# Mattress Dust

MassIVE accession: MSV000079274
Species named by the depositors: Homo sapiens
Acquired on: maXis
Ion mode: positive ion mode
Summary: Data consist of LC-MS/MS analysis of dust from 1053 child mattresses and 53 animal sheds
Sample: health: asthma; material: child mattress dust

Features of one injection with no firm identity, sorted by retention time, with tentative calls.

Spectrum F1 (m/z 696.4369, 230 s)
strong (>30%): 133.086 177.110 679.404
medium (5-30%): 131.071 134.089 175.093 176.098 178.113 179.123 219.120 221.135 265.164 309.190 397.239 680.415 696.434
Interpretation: Tentatively HO-PEG15-OH, OCCOCCOCCOCCOCCOCCOCCOCCOCCOCCOCCOCCOCCOCCOCCO (C30H62O16, [M+NH4]+). Likely class: Organooxygen compounds.
Peak formulas, by exact mass: 131.071 C6H11O3+; 133.086 C6H13O3+; 177.110 C8H17O4+; 219.120 C10H19O5+; 265.164 C12H25O6+; 309.190 C14H29O7+; 679.404 C30H63O16+ (loss of NH3); 696.434 C30H66NO16+ (precursor)
Ranked candidates for C30H62O16 [M+NH4]+: HO-PEG15-OH, OCCOCCOCCOCCOCCOCCOCCOCCOCCOCCOCCOCCOCCOCCOCCO: 0.70; other: 0.30

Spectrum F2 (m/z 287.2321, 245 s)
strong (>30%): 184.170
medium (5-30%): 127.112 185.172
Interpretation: [M+H]+ of C15H30N2O3, probably carboxymethyl-dimethyl-[3-(octanoylamino)propyl]azanium, CCCCCCCC(=O)NCCC[N+](C)(C)CC(=O)[O-].
Peak formulas, by exact mass: 127.112 C8H15O+; 184.170 C11H22NO+
Ranked candidates for C15H30N2O3 [M+H]+: carboxymethyl-dimethyl-[3-(octanoylamino)propyl]azanium, CCCCCCCC(=O)NCCC[N+](C)(C)CC(=O)[O-]: 0.82; other: 0.18

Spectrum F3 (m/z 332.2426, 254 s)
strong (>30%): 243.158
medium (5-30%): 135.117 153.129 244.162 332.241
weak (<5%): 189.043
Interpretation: Ion C17H34NO5+, likely [M]+ of C17H34NO5; structure open.
Peak formulas, by exact mass: 135.117 C10H15+; 153.129 C10H17O+; 243.158 C13H23O4+ (loss of C4H11NO); 332.241 C17H34NO5+ (precursor)
Ranked candidates for C17H34NO5 [M]+: C[N+](C)(CCO)CCOC(=O)CCCCCCCCCC(=O)O (in silico): 0.16; other: 0.84

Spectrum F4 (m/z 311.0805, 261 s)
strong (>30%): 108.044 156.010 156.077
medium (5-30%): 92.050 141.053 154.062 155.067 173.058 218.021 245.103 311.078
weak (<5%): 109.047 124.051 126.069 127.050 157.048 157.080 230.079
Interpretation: [M+H]+ of C12H14N4O4S, probably Sulfadimethoxine, COc1cc(NS(=O)(=O)c2ccc(N)cc2)nc(OC)n1. Likely class: Benzene and substituted derivatives.
Peak formulas, by exact mass: 92.050 C6H6N+; 108.044 C6H6NO+; 127.050 C5H7N2O2+; 154.062 C6H8N3O2+; 156.010 C6H6NO2S+; 156.077 C6H10N3O2+; 245.103 C12H13N4O2+ (loss of H2O2S); 311.078 C12H15N4O4S+ (precursor)
Ranked candidates for C12H14N4O4S [M+H]+: Sulfadimethoxine, COc1cc(NS(=O)(=O)c2ccc(N)cc2)nc(OC)n1: 0.78; sulphamoprine, COc1cc(OC)nc(NS(=O)(=O)c2ccc(N)cc2)n1: 0.09; Sulfadoxine, COc1ncnc(NS(=O)(=O)c2ccc(N)cc2)c1OC: 0.05; other: 0.08

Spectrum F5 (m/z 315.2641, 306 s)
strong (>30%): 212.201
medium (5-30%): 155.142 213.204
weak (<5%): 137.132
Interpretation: Tentatively 2-[3-(decanoylamino)propyl-dimethylazaniumyl]acetate, CCCCCCCCCC(=O)NCCC[N+](C)(C)CC(=O)[O-] (C17H34N2O3, [M+H]+).
Peak formulas, by exact mass: 155.142 C10H19O+; 212.201 C13H26NO+
Ranked candidates for C17H34N2O3 [M+H]+: 2-[3-(decanoylamino)propyl-dimethylazaniumyl]acetate, CCCCCCCCCC(=O)NCCC[N+](C)(C)CC(=O)[O-]: 0.54; other: 0.46

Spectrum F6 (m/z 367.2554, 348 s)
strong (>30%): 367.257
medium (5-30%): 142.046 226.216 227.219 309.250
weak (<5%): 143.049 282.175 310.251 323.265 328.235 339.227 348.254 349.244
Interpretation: Likely CCCCCCCCCCCC(=O)NCCN(CCO)CC(=O)O or a close isomer (C18H36N2O4, [M+Na]+).
Peak formulas, by exact mass: 142.046 C4H9NNaO3+; 226.216 C14H28NO+; 323.265 C17H36N2NaO2+ (loss of CO2); 339.227 C16H32N2NaO4+ (loss of C2H4); 349.244 C18H34N2NaO3+ (loss of H2O); 367.257 C18H36N2NaO4+ (precursor)
Ranked candidates for C18H36N2O4 [M+Na]+: CCCCCCCCCCCC(=O)NCCN(CCO)CC(=O)O: 0.76; other: 0.24

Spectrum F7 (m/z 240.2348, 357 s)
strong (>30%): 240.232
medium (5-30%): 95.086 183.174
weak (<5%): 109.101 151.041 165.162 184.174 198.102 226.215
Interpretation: Ion C15H30NO+, likely [M+H]+ of C15H29NO; structure open.
Peak formulas, by exact mass: 95.086 C7H11+; 109.101 C8H13+; 165.162 C12H21+ (loss of C3H9NO); 183.174 C12H23O+ (loss of C3H7N); 226.215 C14H28NO+ (loss of CH2); 240.232 C15H30NO+ (precursor)

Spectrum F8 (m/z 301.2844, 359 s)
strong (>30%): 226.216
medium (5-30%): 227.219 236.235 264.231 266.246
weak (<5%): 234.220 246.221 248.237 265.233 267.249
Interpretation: Ion C17H37N2O2+, likely [M+H]+ of C17H36N2O2; structure open.
Peak formulas, by exact mass: 226.216 C14H28NO+ (loss of C3H9NO); 236.235 C16H30N+ (loss of CH7NO2); 248.237 C17H30N+ (loss of 2 H2O + NH3); 266.246 C17H32NO+ (loss of H2O + NH3)
Ranked candidates for C17H36N2O2 [M+H]+: N-[2-(2-hydroxypropylamino)ethyl]dodecanamide, CCCCCCCCCCCC(=O)NCCNCC(C)O: 0.34; N-[2-(1-hydroxypropylamino)ethyl]dodecanamide, CCCCCCCCCCCC(=O)NCCNC(O)CC: 0.04; other: 0.62

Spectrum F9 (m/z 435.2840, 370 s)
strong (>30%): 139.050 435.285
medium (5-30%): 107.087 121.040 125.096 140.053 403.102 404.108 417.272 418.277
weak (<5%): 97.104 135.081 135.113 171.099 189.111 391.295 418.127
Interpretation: Ion C24H39N2O5+, likely [M+H]+ of C24H38N2O5; structure open.
Peak formulas, by exact mass: 107.087 C8H11+; 121.040 C6H5N2O+; 125.096 C8H13O+; 139.050 C6H7N2O2+; 189.111 C9H17O4+; 391.295 C23H39N2O3+ (loss of CO2); 417.272 C24H37N2O4+ (loss of H2O); 435.285 C24H39N2O5+ (precursor)
Ranked candidates for C24H38N2O5 [M+H]+: O=C(O)CCCCCCCCCCCCCCCCC(=O)Nc1ncccc1C(=O)O (in silico): 0.11; other: 0.89

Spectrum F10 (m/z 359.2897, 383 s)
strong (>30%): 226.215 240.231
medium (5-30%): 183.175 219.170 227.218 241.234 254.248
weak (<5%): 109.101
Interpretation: Ion C19H39N2O4+, likely [M+H]+ of C19H38N2O4; structure open.
Peak formulas, by exact mass: 109.101 C8H13+; 183.175 C12H23O+; 219.170 C10H23N2O3+; 226.215 C14H28NO+; 240.231 C15H30NO+; 254.248 C16H32NO+
Ranked candidates for C19H38N2O4 [M+H]+: CCCCCCCCCCCC(=O)NCCN(CCO)C(C)C(=O)O: 0.14; CCCCCCCCCCCC(=O)NCCN(CCO)CCC(=O)O: 0.11; other: 0.75

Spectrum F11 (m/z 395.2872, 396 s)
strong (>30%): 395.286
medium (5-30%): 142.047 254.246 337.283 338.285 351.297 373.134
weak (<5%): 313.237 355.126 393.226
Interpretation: [M+Na]+ of C20H40N2O4; a weak lead is CCCCCCCCCCCCCC(=O)NCCN(CCO)CC(=O)O or something close to it. Likely class: Carboxylic acids and derivatives. Another ion of the same compound would help confirm this.
Peak formulas, by exact mass: 142.047 C4H9NNaO3+; 254.246 C16H32NO+; 351.297 C19H40N2NaO2+ (loss of CO2); 395.286 C20H40N2NaO4+ (precursor)

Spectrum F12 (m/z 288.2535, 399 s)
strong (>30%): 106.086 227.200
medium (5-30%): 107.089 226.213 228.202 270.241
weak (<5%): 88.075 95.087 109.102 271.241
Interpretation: Likely Lauryl diethanolamide, CCCCCCCCCCCC(=O)N(CCO)CCO or a close isomer (C16H33NO3, [M+H]+). Likely class: Fatty Acyls.
Peak formulas, by exact mass: 106.086 C4H12NO2+; 227.200 C14H27O2+ (loss of C2H7NO); 270.241 C16H32NO2+ (loss of H2O)
Ranked candidates for C16H33NO3 [M+H]+: Lauryl diethanolamide, CCCCCCCCCCCC(=O)N(CCO)CCO: 0.85; other: 0.15

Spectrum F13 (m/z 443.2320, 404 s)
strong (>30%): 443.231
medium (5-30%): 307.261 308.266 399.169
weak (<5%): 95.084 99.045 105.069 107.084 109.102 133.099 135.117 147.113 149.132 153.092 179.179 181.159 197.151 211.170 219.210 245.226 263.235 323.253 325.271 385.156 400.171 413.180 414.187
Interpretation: The ion is C28H31N2O3+. This scan alone may not settle the call.

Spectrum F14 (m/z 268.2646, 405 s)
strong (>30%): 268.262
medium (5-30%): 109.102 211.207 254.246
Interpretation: Ion C17H34NO+, likely [M+H]+ of C17H33NO; structure open.
Peak formulas, by exact mass: 109.102 C8H13+; 211.207 C14H27O+ (loss of C3H7N); 254.246 C16H32NO+ (loss of CH2); 268.262 C17H34NO+ (precursor)

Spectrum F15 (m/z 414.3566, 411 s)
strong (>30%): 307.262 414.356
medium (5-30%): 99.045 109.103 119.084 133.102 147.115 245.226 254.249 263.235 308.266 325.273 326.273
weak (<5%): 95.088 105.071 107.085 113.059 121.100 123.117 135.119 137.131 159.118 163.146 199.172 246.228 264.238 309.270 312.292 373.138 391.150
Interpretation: Best ion formula, uncertain: C24H48NO4+. Some main peaks are unassigned, so the spectrum may be mixed.

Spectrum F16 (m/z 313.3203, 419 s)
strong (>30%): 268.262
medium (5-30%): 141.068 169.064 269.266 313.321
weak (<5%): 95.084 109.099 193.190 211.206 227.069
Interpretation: Likely N-[3-(dimethylamino)propyl]tetradecanamide, CCCCCCCCCCCCCC(=O)NCCCN(C)C or a close isomer (C19H40N2O, [M+H]+). Likely class: Fatty Acyls.
Peak formulas, by exact mass: 268.262 C17H34NO+ (loss of C2H7N); 313.321 C19H41N2O+ (precursor)
Ranked candidates for C19H40N2O [M+H]+: N-[3-(dimethylamino)propyl]tetradecanamide, CCCCCCCCCCCCCC(=O)NCCCN(C)C: 0.80; other: 0.20
